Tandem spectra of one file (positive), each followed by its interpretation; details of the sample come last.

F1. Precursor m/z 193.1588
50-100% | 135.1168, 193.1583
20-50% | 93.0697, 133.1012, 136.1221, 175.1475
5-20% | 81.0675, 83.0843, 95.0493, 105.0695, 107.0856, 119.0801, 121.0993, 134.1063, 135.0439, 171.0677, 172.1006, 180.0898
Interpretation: Likely formula C13H20O ([M+H]+, ion C13H21O+). Retention 3.4 min.
Peak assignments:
  93.0697 C7H9+ loss of C6H12O
  95.0493 C6H7O+ loss of C7H14
  105.0695 C8H9+ loss of C5H12O
  107.0856 C8H11+ loss of C5H10O
  133.1012 C10H13+ loss of C3H8O
  135.1168 C10H15+ loss of C3H6O
  175.1475 C13H19+ loss of H2O
  193.1583 C13H21O+ (precursor)
Candidates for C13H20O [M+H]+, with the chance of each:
  beta-ionone, CC(=O)C=CC1=C(C)CCCC1(C)C (25%)
  Ionone, CC(=O)C=CC1C(C)=CCCC1(C)C (15%)
  pseudoionone, CC(=O)C=CC=C(C)CCC=C(C)C (9%)
  CC(=O)CCC1=C(C)C=CCC1(C)C (5%)
  none of these (46%)

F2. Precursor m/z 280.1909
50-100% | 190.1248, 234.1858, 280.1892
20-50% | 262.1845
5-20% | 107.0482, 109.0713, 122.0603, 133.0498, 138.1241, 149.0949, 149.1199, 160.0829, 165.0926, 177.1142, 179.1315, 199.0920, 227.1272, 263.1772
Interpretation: Likely formula C16H25NO3 ([M+H]+, ion C16H26NO3+). Retention 3.7 min.

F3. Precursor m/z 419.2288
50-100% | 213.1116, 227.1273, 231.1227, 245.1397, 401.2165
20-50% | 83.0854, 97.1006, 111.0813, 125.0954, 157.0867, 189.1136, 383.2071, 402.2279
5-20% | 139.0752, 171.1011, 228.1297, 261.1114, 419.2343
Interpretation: Ion formula probably C20H35O9+. Retention 3.4 min.
Peak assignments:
  83.0854 C6H11+
  97.1006 C7H13+
  125.0954 C8H13O+
  139.0752 C8H11O2+
  171.1011 C9H15O3+
  213.1116 C11H17O4+
  227.1273 C12H19O4+ loss of C8H16O5
  231.1227 C11H19O5+ loss of C9H16O4
  401.2165 C20H33O8+ loss of H2O

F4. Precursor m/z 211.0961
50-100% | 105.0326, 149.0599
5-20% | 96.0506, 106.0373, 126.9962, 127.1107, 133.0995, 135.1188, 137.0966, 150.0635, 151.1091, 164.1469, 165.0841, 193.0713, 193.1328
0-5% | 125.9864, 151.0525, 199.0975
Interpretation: Likely formula C11H14O4 ([M+H]+, ion C11H15O4+). This scan alone may not settle the call. Retention 3.8 min.
Peak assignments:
  105.0326 C7H5O+ loss of C4H10O3
  127.1107 C8H15O+ loss of C3O3
  137.0966 C9H13O+ loss of C2H2O3
  149.0599 C9H9O2+ loss of C2H6O2
Candidates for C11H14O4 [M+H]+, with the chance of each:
  2-(2-Hydroxyethoxy)ethyl benzoate, O=C(OCCOCCO)c1ccccc1 (34%)
  2-(methoxymethoxy)ethyl benzoate, COCOCCOC(=O)c1ccccc1 (21%)
  none of these (45%)

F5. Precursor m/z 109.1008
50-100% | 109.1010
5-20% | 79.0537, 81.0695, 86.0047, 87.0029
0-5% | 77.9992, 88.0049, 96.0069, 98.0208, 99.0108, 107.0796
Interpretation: Ion formula C8H13+; adduct and structure open. This scan alone may not settle the call. Retention 3.8 min.

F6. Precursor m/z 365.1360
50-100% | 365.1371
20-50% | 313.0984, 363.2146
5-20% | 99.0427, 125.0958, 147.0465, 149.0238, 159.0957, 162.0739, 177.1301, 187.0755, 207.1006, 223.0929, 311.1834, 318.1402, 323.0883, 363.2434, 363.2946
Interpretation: Ion formula probably C20H22NaO5+. This scan alone may not settle the call. Retention 3.7 min.

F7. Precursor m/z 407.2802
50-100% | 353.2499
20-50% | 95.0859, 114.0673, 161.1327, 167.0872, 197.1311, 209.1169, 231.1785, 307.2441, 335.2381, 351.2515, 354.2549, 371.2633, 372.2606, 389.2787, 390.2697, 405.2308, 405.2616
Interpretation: Ion formula C24H39O5+; adduct and structure open. This scan alone may not settle the call. Retention 3.7 min.

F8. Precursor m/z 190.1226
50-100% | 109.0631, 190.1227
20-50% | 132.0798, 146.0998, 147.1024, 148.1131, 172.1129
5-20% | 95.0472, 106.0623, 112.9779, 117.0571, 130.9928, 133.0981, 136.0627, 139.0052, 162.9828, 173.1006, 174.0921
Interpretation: Ion formula probably C12H16NO+. Retention 3.8 min.

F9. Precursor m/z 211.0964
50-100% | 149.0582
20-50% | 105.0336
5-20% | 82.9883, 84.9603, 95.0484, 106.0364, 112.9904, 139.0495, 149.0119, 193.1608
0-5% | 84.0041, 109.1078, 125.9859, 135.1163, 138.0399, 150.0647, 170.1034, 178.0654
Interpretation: Likely formula C11H14O4 ([M+H]+, ion C11H15O4+). Retention 3.8 min.

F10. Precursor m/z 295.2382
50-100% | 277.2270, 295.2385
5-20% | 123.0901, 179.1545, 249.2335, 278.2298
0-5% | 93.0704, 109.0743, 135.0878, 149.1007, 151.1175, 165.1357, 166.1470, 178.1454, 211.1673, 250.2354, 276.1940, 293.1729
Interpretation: Likely formula C17H30N2O2 ([M+H]+, ion C17H31N2O2+). Retention 3.3 min.
Peak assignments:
  93.0704 C7H9+
  179.1545 C11H19N2+ loss of C6H12O2
  277.2270 C17H29N2O+ loss of H2O
  295.2385 C17H31N2O2+ (precursor)

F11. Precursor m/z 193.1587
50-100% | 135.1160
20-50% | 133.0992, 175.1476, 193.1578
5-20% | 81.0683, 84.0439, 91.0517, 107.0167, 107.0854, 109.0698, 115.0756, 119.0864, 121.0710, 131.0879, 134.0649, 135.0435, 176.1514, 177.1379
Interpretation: Likely formula C13H20O ([M+H]+, ion C13H21O+). This scan alone may not settle the call. Retention 3.4 min.
Peak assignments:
  107.0854 C8H11+ loss of C5H10O
  135.1160 C10H15+ loss of C3H6O
  175.1476 C13H19+ loss of H2O
  193.1578 C13H21O+ (precursor)
Candidates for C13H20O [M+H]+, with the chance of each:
  1-(3-methyl-6-prop-1-en-2-ylcyclohex-2-en-1-yl)propan-2-one, C=C(C)C1CCC(C)=CC1CC(C)=O (7%)
  CC(=O)CCC1=C(C)C=CCC1(C)C (7%)
  none of these (86%)

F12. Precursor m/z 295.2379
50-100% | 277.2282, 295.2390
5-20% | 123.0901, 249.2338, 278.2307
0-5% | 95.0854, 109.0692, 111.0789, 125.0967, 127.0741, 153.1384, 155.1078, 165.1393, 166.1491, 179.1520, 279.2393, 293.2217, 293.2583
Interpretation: Likely formula C17H30N2O2 ([M+H]+, ion C17H31N2O2+). Retention 3.3 min.

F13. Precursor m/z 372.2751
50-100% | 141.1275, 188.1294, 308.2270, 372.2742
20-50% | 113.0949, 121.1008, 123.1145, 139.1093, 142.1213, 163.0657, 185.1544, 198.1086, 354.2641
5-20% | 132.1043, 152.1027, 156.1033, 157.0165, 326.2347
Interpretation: Ion formula probably C20H38NO5+. This scan alone may not settle the call. Retention 3.7 min.

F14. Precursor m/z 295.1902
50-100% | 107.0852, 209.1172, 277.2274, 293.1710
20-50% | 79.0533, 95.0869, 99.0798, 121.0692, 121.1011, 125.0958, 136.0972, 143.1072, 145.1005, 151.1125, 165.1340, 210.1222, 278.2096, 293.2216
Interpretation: Fragments with one fitting formula: 145.1005 C11H13+, 125.0958 C8H13O+, 121.1011 C9H13+, 107.0852 C8H11+, 99.0798 C6H11O+. No confident formula. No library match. Retention 3.4 min.

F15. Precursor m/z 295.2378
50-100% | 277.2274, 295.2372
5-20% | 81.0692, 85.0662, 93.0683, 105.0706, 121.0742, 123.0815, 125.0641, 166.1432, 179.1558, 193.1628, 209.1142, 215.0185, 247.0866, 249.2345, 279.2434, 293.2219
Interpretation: Ion formula C17H31N2O2+; adduct and structure open. Retention 3.3 min.

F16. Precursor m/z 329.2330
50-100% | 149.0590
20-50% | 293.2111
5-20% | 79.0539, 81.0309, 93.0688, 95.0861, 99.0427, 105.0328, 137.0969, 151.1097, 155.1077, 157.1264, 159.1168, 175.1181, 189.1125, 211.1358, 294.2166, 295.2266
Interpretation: Ion formula probably C18H33O5+. This scan alone may not settle the call. Retention 3.7 min.
Peak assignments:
  79.0539 C6H7+
  93.0688 C7H9+
  95.0861 C7H11+
  105.0328 C7H5O+
  149.0590 C9H9O2+ loss of C9H24O3
  159.1168 C12H15+ loss of C6H18O5
  189.1125 C9H17O4+ loss of C9H16O
  293.2111 C18H29O3+ loss of 2 H2O

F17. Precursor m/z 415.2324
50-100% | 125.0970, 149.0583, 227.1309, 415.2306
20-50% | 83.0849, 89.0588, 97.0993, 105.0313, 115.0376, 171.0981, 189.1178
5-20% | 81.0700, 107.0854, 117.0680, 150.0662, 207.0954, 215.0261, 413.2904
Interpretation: Ion formula C21H35O8+; adduct and structure open. This scan alone may not settle the call. Retention 3.6 min.

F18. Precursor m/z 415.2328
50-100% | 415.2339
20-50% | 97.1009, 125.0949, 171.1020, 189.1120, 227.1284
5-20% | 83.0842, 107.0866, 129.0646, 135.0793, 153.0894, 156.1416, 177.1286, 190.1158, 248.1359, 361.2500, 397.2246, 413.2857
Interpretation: Ion formula probably C21H35O8+. Retention 3.6 min.

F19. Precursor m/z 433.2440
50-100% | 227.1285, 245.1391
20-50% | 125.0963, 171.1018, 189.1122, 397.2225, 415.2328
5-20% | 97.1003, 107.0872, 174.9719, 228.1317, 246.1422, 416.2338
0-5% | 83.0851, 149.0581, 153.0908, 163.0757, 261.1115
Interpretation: Ion formula C21H37O9+; adduct and structure open. Retention 3.6 min.

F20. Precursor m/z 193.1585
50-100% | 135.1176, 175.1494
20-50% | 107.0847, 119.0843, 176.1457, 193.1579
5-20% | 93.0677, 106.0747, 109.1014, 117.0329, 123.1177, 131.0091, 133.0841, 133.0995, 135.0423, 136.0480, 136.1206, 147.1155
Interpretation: Ion formula C13H21O+; adduct and structure open. This scan alone may not settle the call. Retention 3.4 min.

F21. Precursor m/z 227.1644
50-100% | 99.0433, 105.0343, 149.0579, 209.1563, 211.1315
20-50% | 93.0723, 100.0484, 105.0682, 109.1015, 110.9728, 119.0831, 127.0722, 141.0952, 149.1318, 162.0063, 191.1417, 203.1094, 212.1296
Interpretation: Ion formula probably C13H23O3+. Some main peaks are unassigned, so the spectrum may be mixed. Retention 3.7 min.

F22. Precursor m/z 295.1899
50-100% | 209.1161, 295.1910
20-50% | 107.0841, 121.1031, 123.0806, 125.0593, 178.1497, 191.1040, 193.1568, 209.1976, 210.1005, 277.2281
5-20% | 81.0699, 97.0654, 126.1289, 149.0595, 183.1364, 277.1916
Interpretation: Ion formula probably C17H27O4+. Some main peaks are unassigned, so the spectrum may be mixed. Retention 3.4 min.

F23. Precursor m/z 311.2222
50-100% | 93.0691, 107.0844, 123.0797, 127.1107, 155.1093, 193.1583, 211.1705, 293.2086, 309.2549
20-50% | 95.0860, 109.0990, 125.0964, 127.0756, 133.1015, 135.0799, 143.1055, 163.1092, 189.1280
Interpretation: Ion formula C18H31O4+; adduct and structure open. This scan alone may not settle the call. Retention 3.3 min.
Peak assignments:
  93.0691 C7H9+
  95.0860 C7H11+
  107.0844 C8H11+
  123.0797 C8H11O+ loss of C10H20O3
  125.0964 C8H13O+ loss of C10H18O3
  127.0756 C7H11O2+ loss of C11H20O2
  127.1107 C8H15O+ loss of C10H16O3
  133.1015 C10H13+ loss of C8H18O4
  135.0799 C9H11O+ loss of C9H20O3
  143.1055 C8H15O2+ loss of C10H16O2
  193.1583 C13H21O+ loss of C5H10O3

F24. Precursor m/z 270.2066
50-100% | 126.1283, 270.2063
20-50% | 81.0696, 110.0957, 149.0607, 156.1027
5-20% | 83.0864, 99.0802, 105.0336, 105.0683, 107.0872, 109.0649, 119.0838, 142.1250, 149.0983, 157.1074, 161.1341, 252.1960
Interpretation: Likely formula C15H27NO3 ([M+H]+, ion C15H28NO3+). Retention 3.3 min.

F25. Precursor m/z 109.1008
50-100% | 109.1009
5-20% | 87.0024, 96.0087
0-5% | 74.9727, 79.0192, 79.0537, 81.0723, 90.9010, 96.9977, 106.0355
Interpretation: Ion formula C8H13+; adduct and structure open. This scan alone may not settle the call. Retention 3.7 min.

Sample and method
Source: Homo sapiens
Instrument: maXis
Preparation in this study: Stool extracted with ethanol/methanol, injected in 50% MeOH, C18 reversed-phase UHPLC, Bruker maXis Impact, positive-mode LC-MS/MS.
Sample: material: stool; extract: ethanol extraction; recent antibiotic use: <1 week
Dataset: CMI - UVA Fecal Metabolomics 10.11.2018
Tags: CMI, GNPS, Fecal, Metabolomics
